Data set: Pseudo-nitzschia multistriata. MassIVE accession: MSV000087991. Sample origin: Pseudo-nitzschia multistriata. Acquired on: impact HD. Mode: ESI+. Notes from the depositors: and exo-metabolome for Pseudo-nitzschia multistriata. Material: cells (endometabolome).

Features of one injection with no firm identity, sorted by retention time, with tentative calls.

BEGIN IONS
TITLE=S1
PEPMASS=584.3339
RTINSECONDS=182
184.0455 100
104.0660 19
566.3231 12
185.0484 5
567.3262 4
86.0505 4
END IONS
Neutral losses: H2O to 566.3231. Formula candidates: C32H46N3O7+ (54% of fragment height). The first would be C32H45N3O7 as [M+H]+. Under C32H46N3O7+: assigned ions: 566.3231 C32H44N3O6+, 184.0455 C4H10NO7+. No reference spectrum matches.

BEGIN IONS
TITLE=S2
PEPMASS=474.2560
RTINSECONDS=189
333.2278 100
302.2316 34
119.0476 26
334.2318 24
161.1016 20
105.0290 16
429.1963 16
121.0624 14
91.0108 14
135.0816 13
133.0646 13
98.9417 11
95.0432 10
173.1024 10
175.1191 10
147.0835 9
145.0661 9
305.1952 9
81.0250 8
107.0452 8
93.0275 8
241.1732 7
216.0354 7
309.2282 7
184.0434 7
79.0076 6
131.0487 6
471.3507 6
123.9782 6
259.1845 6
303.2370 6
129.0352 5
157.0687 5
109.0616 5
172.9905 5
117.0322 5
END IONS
Neutral losses: C2H7N to 429.1963. By mass alone: 131.0487 C9H7O+. No formula scored well. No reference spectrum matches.

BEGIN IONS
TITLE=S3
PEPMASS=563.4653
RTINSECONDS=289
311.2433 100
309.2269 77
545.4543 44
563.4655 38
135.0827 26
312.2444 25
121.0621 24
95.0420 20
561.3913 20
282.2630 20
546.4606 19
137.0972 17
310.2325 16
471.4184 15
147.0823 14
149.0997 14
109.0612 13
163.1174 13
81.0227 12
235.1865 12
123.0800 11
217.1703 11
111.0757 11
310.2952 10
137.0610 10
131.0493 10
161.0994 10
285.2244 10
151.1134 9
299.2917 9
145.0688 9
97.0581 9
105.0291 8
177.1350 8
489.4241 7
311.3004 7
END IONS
Neutral losses: H2O to 545.4543. By mass alone: 123.0800 C8H11O+. No formula scored well. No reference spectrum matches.

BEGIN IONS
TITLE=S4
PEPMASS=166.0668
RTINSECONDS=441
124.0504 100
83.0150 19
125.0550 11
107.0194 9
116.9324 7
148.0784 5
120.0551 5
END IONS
No formula scored well. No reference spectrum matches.

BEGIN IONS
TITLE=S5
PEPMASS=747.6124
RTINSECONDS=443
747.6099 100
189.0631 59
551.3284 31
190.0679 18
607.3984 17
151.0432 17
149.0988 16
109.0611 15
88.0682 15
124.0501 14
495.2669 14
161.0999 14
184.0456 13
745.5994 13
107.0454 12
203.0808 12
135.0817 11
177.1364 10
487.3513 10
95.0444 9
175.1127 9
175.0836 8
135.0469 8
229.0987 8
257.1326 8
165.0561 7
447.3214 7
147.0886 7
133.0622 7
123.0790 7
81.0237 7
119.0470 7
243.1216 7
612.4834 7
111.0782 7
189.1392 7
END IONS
By mass alone: 124.0501 C5H6N3O+. No formula scored well. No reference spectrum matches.

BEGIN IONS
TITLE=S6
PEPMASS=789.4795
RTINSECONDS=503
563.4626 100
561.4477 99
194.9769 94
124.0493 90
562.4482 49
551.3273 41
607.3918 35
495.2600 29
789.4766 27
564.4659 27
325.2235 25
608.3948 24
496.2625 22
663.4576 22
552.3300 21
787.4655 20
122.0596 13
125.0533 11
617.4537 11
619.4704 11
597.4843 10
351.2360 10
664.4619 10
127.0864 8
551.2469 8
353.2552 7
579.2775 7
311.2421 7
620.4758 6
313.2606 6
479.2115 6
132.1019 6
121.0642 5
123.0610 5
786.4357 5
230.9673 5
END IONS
By mass alone: 132.1019 C6H14NO2+, 127.0864 C6H11N2O+, 122.0596 C7H8NO+. No formula scored well. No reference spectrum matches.

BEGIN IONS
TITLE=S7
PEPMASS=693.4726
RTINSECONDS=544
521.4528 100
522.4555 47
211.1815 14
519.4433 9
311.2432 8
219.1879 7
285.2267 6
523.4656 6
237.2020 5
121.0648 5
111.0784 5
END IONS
Ion formula probably C36H70O10P+.
